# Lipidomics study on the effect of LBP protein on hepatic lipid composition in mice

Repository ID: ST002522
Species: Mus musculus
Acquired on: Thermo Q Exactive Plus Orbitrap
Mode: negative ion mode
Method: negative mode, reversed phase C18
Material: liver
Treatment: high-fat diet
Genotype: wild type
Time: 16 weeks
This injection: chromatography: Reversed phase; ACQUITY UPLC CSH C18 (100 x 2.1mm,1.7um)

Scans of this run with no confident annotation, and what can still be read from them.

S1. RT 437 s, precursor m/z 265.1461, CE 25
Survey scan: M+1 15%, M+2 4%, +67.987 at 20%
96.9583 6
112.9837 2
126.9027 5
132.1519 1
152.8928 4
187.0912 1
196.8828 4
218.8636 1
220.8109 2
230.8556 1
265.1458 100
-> Reads as inorganic or metal-containing ion.

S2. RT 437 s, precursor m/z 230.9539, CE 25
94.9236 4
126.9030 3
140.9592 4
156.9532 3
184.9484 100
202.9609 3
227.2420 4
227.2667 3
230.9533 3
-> Reads as inorganic or metal-containing ion.

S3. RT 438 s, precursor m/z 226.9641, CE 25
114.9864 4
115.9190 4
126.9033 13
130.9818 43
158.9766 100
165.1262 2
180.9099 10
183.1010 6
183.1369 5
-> Reads as inorganic or metal-containing ion. The spectrum may be mixed.

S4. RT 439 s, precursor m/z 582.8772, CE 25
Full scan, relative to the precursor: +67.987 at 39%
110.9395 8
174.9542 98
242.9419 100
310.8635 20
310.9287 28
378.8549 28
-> Reads as inorganic or metal-containing ion.

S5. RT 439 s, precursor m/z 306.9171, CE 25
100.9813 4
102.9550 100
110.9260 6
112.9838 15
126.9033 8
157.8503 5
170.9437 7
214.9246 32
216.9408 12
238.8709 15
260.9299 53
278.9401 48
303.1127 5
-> Reads as inorganic or metal-containing ion. The spectrum may be mixed.

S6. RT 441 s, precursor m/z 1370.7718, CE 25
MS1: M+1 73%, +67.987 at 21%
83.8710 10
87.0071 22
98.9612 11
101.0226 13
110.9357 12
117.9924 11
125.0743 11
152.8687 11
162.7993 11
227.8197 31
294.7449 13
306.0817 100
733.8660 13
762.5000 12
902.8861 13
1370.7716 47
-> The ion is C65H116N3O27-. This scan alone may not settle the call.

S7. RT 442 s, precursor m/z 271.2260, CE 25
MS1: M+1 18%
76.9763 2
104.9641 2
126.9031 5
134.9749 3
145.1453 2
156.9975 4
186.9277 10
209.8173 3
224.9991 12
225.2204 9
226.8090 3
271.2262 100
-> Best ion formula, uncertain: C16H31O3-.

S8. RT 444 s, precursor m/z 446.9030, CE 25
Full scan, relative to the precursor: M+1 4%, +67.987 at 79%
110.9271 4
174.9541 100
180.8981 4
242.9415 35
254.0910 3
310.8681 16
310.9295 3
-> Reads as inorganic or metal-containing ion.

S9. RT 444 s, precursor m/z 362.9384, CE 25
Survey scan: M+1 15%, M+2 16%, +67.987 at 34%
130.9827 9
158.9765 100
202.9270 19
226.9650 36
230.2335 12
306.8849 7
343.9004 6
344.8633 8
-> Reads as inorganic or metal-containing ion.

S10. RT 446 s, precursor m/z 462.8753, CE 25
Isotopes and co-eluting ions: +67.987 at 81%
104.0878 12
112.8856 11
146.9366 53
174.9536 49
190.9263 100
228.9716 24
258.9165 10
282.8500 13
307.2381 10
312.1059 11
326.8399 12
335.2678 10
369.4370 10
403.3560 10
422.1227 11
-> Reads as inorganic or metal-containing ion.

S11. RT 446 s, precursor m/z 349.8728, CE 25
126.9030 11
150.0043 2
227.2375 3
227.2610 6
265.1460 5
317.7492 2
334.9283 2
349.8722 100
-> Reads as inorganic or metal-containing ion. This scan alone may not settle the call.

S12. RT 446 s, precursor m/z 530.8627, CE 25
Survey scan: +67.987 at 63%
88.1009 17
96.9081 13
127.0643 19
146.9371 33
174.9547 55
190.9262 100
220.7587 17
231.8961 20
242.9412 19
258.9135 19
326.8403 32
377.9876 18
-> Reads as inorganic or metal-containing ion.

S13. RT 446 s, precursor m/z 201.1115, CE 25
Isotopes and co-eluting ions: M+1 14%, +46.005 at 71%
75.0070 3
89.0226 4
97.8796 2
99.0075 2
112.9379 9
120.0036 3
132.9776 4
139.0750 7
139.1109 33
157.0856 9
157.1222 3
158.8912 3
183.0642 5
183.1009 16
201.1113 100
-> Best ion formula, uncertain: C10H17O4-.
Annotated peaks: 99.0075 C4H3O3- | 139.0750 C8H11O2- | 139.1109 C9H15O- | 157.0856 C8H13O3- | 157.1222 C9H17O2- | 183.1009 C10H15O3- | 201.1113 precursor

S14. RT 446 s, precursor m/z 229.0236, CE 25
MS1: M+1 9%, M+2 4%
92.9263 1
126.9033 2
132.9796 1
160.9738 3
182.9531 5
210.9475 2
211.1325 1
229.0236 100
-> Reads as inorganic or metal-containing ion.

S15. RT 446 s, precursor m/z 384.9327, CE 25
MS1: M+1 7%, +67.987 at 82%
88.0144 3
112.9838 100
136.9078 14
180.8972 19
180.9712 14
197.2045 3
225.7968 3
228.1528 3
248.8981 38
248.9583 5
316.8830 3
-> Reads as inorganic or metal-containing ion.

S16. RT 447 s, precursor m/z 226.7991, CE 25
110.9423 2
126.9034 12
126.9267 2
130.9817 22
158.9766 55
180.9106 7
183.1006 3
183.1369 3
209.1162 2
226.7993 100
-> Reads as inorganic or metal-containing ion. The spectrum may be mixed.

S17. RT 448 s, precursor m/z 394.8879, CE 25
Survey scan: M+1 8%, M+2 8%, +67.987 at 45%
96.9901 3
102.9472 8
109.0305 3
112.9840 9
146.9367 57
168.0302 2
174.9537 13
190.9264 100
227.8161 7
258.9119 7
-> Reads as inorganic or metal-containing ion.

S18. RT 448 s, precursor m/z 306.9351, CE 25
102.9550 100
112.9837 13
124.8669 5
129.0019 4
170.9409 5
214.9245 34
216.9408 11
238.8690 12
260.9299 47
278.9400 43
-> Reads as inorganic or metal-containing ion. The spectrum may be mixed.

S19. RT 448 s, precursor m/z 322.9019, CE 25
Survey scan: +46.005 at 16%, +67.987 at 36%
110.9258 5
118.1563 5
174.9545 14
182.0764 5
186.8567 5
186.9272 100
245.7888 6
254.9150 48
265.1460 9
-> Reads as inorganic or metal-containing ion.
